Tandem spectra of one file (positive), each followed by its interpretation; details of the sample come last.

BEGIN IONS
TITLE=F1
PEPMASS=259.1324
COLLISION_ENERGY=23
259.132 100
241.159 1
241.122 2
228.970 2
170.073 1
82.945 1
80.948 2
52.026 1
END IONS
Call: Ion formula probably C16H19O3+. It comes off at 1.8 min.

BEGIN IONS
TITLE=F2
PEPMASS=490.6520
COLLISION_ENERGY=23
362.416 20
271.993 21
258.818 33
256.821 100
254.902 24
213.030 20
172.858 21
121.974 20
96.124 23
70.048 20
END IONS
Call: Likely inorganic or metal-containing ion. This scan alone may not settle the call. Estimated probability 0.78. It comes off at 1.7 min.

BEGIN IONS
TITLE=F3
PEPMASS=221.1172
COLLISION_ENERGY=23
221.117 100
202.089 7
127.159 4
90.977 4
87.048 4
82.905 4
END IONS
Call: Ion formula probably C13H17O3+. Possibly formed in the source. It comes off at 1.4 min.

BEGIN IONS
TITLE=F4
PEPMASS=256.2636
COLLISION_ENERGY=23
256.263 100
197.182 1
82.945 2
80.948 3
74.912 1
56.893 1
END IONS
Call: Ion formula probably C16H34NO+. Possibly formed in the source. It comes off at 1.8 min.

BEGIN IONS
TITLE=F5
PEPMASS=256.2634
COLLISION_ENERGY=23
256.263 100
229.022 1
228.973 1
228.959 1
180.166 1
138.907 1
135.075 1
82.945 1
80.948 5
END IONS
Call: Ion formula C16H34NO+; adduct and structure open. Possibly formed in the source. It comes off at 1.5 min.

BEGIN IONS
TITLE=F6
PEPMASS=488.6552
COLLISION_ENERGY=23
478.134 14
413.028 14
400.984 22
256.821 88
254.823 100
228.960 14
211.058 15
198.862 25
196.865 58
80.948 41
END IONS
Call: Likely inorganic or metal-containing ion. Estimated probability 0.80. It comes off at 1.4 min.

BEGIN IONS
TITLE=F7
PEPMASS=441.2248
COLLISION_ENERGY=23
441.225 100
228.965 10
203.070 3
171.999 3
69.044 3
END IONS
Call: Ion formula probably C24H34NaO6+. It comes off at 1.3 min.

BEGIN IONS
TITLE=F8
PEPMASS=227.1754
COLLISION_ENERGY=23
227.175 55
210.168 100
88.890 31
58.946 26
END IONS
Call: Ion formula C12H23N2O2+; adduct and structure open. This scan alone may not settle the call. Some main peaks are unassigned, so the spectrum may be mixed. It comes off at 1.6 min.

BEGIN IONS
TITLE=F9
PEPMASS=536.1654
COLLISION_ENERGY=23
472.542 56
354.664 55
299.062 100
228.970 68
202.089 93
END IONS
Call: Likely siloxane background ion. This scan alone may not settle the call. Estimated probability 0.93. It comes off at 1.4 min.

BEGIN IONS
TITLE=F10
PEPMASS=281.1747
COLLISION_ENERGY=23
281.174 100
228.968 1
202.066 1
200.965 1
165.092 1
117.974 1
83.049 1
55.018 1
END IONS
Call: Ion formula probably C16H25O4+. It comes off at 1.7 min.

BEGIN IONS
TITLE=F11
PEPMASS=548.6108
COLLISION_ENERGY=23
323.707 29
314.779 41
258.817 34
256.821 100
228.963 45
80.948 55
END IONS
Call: Likely inorganic or metal-containing ion. Estimated probability 0.80. It comes off at 1.8 min.

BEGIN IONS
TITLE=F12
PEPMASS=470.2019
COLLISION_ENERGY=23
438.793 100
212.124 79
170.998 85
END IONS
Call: Ion formula probably C22H32NO10+. Another ion of the same compound would help confirm this. Some main peaks are unassigned, so the spectrum may be mixed. It comes off at 1.7 min.

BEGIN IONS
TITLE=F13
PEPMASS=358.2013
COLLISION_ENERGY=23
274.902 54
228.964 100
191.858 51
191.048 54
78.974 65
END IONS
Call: Ion formula probably C21H28NO4+. This scan alone may not settle the call. Some main peaks are unassigned, so the spectrum may be mixed. It comes off at 1.5 min.

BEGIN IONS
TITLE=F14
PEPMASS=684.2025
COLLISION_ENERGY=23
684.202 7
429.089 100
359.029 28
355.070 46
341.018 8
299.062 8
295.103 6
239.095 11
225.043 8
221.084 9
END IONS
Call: Likely siloxane background ion. Estimated probability 0.95. It comes off at 1.4 min.

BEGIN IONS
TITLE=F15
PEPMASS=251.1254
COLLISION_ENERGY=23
251.125 100 precursor
233.154 2
183.823 2
177.127 2 C12H17O+ (H3NaO3 lost)
135.080 3 C9H11O+
117.091 5 C6H13O2+
95.085 2 C7H11+
59.049 7 C3H7O+
END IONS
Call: Ion formula probably C12H20NaO4+. This spectrum alone may not be enough to confirm it. Estimated probability 0.67. It comes off at 1.7 min.

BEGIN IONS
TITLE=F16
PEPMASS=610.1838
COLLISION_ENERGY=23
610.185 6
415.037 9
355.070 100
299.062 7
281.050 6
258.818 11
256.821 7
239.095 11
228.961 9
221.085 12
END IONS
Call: Likely siloxane background ion. Estimated probability 0.95. It comes off at 1.5 min.

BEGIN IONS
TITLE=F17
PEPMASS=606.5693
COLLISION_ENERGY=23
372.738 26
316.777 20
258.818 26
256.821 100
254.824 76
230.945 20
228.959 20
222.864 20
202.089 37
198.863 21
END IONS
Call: Likely inorganic or metal-containing ion. Estimated probability 0.65. It comes off at 1.7 min.

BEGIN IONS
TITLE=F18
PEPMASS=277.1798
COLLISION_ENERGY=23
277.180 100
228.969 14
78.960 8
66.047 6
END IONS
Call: Ion formula probably C17H25O3+. This scan alone may not settle the call. It comes off at 1.4 min.

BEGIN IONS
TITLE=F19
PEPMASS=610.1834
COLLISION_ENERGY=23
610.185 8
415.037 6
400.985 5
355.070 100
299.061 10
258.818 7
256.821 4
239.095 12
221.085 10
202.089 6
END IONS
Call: Likely siloxane background ion. Estimated probability 0.95. It comes off at 1.7 min.

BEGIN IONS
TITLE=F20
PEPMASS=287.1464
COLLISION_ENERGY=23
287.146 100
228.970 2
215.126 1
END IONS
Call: Ion formula probably C12H24NaO6+. This scan alone may not settle the call. It comes off at 1.6 min.

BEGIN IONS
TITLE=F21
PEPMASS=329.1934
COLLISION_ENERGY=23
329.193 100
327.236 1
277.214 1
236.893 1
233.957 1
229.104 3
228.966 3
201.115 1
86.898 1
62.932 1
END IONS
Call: Ion formula probably C15H30NaO6+. This scan alone may not settle the call. It comes off at 1.8 min.

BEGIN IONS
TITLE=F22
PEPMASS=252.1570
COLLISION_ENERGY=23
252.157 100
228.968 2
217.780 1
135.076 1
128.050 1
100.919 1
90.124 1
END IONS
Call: Ion formula C12H23NNaO3+; adduct and structure open. This scan alone may not settle the call. It comes off at 1.8 min.

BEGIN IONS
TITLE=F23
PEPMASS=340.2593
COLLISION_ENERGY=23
340.259 100 precursor
331.758 1
331.254 3
322.249 20 C18H32N3O2+ (H2O lost)
228.960 3
227.175 3 C12H23N2O2+
209.164 2 C12H21N2O+
117.915 1
114.091 4 C6H12NO+
80.948 1
END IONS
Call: [M+H]+ of C18H33N3O3, probably O=C1CCCCCNC(=O)CCCCCNC(=O)CCCCCN1. Estimated probability 0.72. It comes off at 1.5 min.
Structure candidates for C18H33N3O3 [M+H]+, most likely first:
O=C1CCCCCNC(=O)CCCCCNC(=O)CCCCCN1 0.72
not listed 0.28

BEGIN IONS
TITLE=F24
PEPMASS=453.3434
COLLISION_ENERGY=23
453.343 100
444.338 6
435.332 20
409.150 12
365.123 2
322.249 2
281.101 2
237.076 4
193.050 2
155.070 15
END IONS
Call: Losses from the precursor: H2O to 435.332. No confident formula. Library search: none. It comes off at 1.8 min.

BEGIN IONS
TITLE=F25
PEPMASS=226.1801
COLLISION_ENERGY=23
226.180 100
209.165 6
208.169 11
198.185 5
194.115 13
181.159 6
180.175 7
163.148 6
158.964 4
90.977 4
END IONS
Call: Ion formula C13H24NO2+; adduct and structure open. This scan alone may not settle the call. It comes off at 1.7 min.

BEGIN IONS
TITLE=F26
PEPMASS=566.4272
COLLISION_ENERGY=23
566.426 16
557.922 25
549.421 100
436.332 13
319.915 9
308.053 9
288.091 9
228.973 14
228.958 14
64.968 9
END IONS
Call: Ion formula C30H56N5O5+; adduct and structure open. This scan alone may not settle the call. It comes off at 1.5 min.

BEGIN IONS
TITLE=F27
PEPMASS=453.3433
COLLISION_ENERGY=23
453.343 100 precursor
444.839 3
444.338 7
435.332 11 C24H43N4O3+ (H2O lost)
341.243 1 C18H33N2O4+
340.260 1 C18H34N3O3+
322.247 1
228.967 1
228.159 1 C12H22NO3+
114.091 2 C6H12NO+
END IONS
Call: Tentatively O=C1CCCCCNC(=O)CCCCCNC(=O)CCCCCNC(=O)CCCCCN1 (C24H44N4O4, [M+H]+). Estimated probability 0.57. It comes off at 1.5 min.
Structure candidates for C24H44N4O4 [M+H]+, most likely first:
O=C1CCCCCNC(=O)CCCCCNC(=O)CCCCCNC(=O)CCCCCN1 0.57
not listed 0.43

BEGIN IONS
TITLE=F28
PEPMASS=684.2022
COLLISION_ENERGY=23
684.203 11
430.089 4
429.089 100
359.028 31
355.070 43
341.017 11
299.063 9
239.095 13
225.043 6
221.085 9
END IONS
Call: Likely siloxane background ion. Estimated probability 0.95. It comes off at 1.5 min.

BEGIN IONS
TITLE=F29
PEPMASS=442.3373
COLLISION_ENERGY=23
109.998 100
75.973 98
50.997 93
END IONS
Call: Ion formula probably C21H48NO8+. This scan alone may not settle the call. It comes off at 1.7 min.

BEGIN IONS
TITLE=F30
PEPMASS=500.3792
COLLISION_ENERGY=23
414.497 24
233.175 59 C12H25O4+
228.964 64
221.806 24
175.133 76 C9H19O3+
127.852 27
117.091 100 C6H13O2+
59.049 79 C3H7O+
54.015 22
END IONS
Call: [M+NH4]+ of C24H50O9, probably PPG (8), CC(O)COC(C)COC(C)COC(C)COC(C)COC(C)COC(C)COC(C)CO. Likely class: Organooxygen compounds. Estimated probability 0.88. It comes off at 1.8 min.
Structure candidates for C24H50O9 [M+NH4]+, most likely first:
PPG (8), CC(O)COC(C)COC(C)COC(C)COC(C)COC(C)COC(C)COC(C)CO 0.88
not listed 0.12

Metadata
Source: Homo sapiens
Acquired on: Thermo Orbitrap Exploris 240
Study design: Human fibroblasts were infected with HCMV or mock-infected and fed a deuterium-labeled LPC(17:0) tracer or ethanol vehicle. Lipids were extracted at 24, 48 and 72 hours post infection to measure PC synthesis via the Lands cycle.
Strain: HFF-hTERT fibroblasts
Material: cultured fibroblast cells
Treatment: mock infection
Time: 48 hours post infection
Sample metadata: infection status: Uninfected
Study: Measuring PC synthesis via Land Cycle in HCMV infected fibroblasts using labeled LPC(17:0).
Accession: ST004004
